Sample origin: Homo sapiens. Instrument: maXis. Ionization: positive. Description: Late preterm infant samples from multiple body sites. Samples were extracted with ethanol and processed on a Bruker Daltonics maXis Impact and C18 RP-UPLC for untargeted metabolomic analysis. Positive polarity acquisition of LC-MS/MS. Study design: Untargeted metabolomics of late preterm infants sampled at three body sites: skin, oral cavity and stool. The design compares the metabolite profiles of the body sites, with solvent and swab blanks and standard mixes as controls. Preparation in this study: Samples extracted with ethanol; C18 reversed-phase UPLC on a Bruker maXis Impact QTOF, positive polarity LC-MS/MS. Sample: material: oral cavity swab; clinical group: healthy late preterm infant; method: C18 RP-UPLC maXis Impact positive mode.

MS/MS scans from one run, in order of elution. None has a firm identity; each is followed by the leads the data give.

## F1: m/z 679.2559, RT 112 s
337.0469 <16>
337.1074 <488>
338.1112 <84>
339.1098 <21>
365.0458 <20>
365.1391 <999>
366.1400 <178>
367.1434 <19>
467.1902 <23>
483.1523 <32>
Tentative formulas, best first: C40H39O10+ 0.20.

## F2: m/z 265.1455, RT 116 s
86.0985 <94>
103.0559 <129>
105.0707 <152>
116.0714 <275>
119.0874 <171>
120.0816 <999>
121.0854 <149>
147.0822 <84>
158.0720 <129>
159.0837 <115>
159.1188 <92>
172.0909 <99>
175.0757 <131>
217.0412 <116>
Precursor loses C6H10O4 to 119.0874. Small ions: 116.0714 C5H10NO2+, 86.0985 C5H12N+.

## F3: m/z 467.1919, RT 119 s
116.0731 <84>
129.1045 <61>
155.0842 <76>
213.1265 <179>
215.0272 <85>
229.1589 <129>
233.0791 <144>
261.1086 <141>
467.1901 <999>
Ion formula probably C21H32NaO10+. This scan alone may not settle the call.
Assigned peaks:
  m/z 467.1901 C21H32NaO10+ precursor
  m/z 233.0791 C11H14NaO4+
  m/z 213.1265 C13H18NaO+

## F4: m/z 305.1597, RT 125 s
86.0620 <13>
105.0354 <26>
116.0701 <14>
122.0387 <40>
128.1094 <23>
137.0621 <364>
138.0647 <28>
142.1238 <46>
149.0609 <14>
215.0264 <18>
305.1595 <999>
[M+Na]+ of C12H26O7, probably Hexaethylene glycol, OCCOCCOCCOCCOCCOCCO. Another ion of the same compound would help confirm this.
Assigned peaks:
  m/z 305.1595 C12H26NaO7+ precursor
  m/z 137.0621 C8H9O2+
  m/z 105.0354 C7H5O+

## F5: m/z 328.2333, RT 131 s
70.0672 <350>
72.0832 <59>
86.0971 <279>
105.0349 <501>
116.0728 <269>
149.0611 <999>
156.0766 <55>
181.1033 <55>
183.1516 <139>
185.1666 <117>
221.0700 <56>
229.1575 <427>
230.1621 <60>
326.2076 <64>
Small ions: 116.0728 C5H10NO2+, 86.0971 C5H12N+, 70.0672 C4H8N+.

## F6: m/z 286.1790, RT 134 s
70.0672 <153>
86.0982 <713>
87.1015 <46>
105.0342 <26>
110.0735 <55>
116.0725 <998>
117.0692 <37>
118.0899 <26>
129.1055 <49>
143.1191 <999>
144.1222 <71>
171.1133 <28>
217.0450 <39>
Ion C13H24N3O4+, likely [M+H]+ of C13H23N3O4; structure open. This scan alone may not settle the call.
Chance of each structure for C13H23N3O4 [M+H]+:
  29% Gly-Ile-Pro, CCC(C)C(NC(=O)CN)C(=O)N1CCCC1C(=O)O
  71% other
Assigned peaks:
  m/z 143.1191 C7H15N2O+
  m/z 116.0725 C5H10NO2+
  m/z 86.0982 C5H12N+
  m/z 70.0672 C4H8N+

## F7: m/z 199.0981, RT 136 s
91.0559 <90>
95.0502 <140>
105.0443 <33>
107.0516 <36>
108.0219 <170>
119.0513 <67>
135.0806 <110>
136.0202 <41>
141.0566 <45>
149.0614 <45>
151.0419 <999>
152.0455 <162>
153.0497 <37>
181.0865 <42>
Ion C10H15O4+, likely [M+H]+ of C10H14O4; structure open. Some main peaks are unassigned, so the spectrum may be mixed.

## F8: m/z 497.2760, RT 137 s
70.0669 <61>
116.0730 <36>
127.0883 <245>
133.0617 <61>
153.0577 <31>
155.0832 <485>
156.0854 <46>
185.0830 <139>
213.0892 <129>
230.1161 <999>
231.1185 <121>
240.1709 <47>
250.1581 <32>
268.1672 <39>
Tentatively CCC(C)C(NC(=O)C1CCCN1C(=O)CN)C(=O)N1CCCC1C(=O)NC(CC(N)=O)C(=O)O or a related isomer (C22H36N6O7, [M+H]+). Likely class: Polypeptides.
Chance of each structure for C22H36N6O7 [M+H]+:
  30% CCC(C)C(NC(=O)C1CCCN1C(=O)CN)C(=O)N1CCCC1C(=O)NC(CC(N)=O)C(=O)O
  10% CC(C)CC(NC(=O)C1CCCN1C(=O)CN)C(=O)N1CCCC1C(=O)NC(CC(N)=O)C(=O)O (in silico)
  60% other
Assigned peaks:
  m/z 230.1161 C9H16N3O4+
  m/z 155.0832 C7H11N2O2+
  m/z 133.0617 C4H9N2O3+
  m/z 127.0883 C6H11N2O+
  m/z 70.0669 C4H8N+

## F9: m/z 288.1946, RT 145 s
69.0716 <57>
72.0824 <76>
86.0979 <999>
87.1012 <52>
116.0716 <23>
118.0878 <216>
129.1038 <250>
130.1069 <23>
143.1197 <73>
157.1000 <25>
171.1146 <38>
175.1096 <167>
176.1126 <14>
Tentatively Ile-Gly-Val, CCC(C)C(N)C(=O)NCC(=O)NC(C(=O)O)C(C)C or a related isomer (C13H25N3O4, [M+H]+). Likely class: Polypeptides.
Chance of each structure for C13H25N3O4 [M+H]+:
  57% Ile-Gly-Val, CCC(C)C(N)C(=O)NCC(=O)NC(C(=O)O)C(C)C
  6% Leu-Gly-Val, CC(C)CC(N)C(=O)NCC(=O)NC(C(=O)O)C(C)C
  37% other
Assigned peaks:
  m/z 175.1096 C7H15N2O3+
  m/z 143.1197 C7H15N2O+
  m/z 129.1038 C6H13N2O+
  m/z 118.0878 C5H12NO2+
  m/z 86.0979 C5H12N+
  m/z 72.0824 C4H10N+
  m/z 69.0716 C5H9+

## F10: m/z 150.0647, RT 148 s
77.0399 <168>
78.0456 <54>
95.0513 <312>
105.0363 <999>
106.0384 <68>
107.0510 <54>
Unknown.

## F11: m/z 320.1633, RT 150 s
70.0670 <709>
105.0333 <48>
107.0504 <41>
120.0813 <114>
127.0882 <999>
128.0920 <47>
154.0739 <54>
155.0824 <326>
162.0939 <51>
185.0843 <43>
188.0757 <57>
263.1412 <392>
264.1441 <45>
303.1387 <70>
[M+H]+ of C16H21N3O4; probably Gly-Pro-Phe, NCC(=O)N1CCCC1C(=O)NC(Cc1ccccc1)C(=O)O or a near isomer. Likely class: Polypeptides.
Chance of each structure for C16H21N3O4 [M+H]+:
  74% Gly-Pro-Phe, NCC(=O)N1CCCC1C(=O)NC(Cc1ccccc1)C(=O)O
  26% other
Assigned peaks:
  m/z 303.1387 C16H19N2O4+ (loss of NH3)
  m/z 263.1412 C14H19N2O3+ (loss of C2H3NO)
  m/z 162.0939 C10H12NO+
  m/z 155.0824 C7H11N2O2+
  m/z 127.0882 C6H11N2O+
  m/z 120.0813 C8H10N+
  m/z 107.0504 C7H7O+
  m/z 105.0333 C7H5O+
  m/z 70.0670 C4H8N+

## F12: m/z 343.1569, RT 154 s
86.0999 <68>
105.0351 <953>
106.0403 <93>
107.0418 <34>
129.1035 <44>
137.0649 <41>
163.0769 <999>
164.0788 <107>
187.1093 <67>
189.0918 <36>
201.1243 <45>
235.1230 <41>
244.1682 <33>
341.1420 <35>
Tentatively Di(propylene glycol) dibenzoate, CC(COCC(C)OC(=O)c1ccccc1)OC(=O)c1ccccc1 (C20H22O5, [M+H]+). Likely class: Benzene and substituted derivatives.
Chance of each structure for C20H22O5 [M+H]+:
  60% Di(propylene glycol) dibenzoate, CC(COCC(C)OC(=O)c1ccccc1)OC(=O)c1ccccc1
  11% 2-(2-benzoyloxypropoxy)propyl benzoate, CC(COC(=O)c1ccccc1)OCC(C)OC(=O)c1ccccc1
  10% 3-(3-benzoyloxypropoxy)propyl benzoate, O=C(OCCCOCCCOC(=O)c1ccccc1)c1ccccc1
  9% 2-(1-benzoyloxypropan-2-yloxy)propyl benzoate, CC(COC(=O)c1ccccc1)OC(C)COC(=O)c1ccccc1
  10% other
Assigned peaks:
  m/z 163.0769 C10H11O2+
  m/z 105.0351 C7H5O+

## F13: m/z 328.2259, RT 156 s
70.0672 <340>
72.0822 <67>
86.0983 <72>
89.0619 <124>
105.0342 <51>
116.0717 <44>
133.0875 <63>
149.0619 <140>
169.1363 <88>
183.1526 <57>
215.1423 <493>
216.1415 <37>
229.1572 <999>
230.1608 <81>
Tentatively Ile-Pro-Val, CCC(C)C(N)C(=O)N1CCCC1C(=O)NC(C(=O)O)C(C)C or a related isomer (C16H29N3O4, [M+H]+).
Chance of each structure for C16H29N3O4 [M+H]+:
  18% Diprotin B, CC(C)CC(NC(=O)C1CCCN1C(=O)C(N)C(C)C)C(=O)O
  12% CCC(C)C(NC(=O)C1CCCN1C(=O)C(N)C(C)C)C(=O)O
  11% Ile-Pro-Val, CCC(C)C(N)C(=O)N1CCCC1C(=O)NC(C(=O)O)C(C)C
  4% Leu-Pro-Val, CC(C)CC(N)C(=O)N1CCCC1C(=O)NC(C(=O)O)C(C)C
  55% other
Assigned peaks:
  m/z 229.1572 C11H21N2O3+ (loss of C5H9NO)
  m/z 169.1363 C9H17N2O+
  m/z 149.0619 C9H9O2+
  m/z 116.0717 C5H10NO2+
  m/z 105.0342 C7H5O+
  m/z 86.0983 C5H12N+
  m/z 72.0822 C4H10N+
  m/z 70.0672 C4H8N+

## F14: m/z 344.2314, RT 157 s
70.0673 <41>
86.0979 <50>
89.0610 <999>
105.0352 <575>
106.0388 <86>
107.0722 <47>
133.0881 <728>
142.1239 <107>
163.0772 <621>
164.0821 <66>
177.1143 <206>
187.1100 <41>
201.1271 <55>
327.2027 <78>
[M+NH4]+ of C14H30O8, probably heptaethylene glycol, OCCOCCOCCOCCOCCOCCOCCO. Likely class: Organooxygen compounds.
Chance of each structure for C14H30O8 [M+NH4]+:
  87% heptaethylene glycol, OCCOCCOCCOCCOCCOCCOCCO
  13% other
Assigned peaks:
  m/z 327.2027 C14H31O8+ (loss of NH3)
  m/z 177.1143 C8H17O4+
  m/z 163.0772 C10H11O2+
  m/z 133.0881 C6H13O3+
  m/z 107.0722 C4H11O3+
  m/z 105.0352 C7H5O+
  m/z 89.0610 C4H9O2+

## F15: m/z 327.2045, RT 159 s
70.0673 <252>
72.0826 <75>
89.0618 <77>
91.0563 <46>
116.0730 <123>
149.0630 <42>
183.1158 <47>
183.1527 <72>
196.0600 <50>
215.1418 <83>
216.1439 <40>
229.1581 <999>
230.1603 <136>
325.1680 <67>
Ion formula probably C14H31O8+. This scan alone may not settle the call. Some main peaks are unassigned, so the spectrum may be mixed.
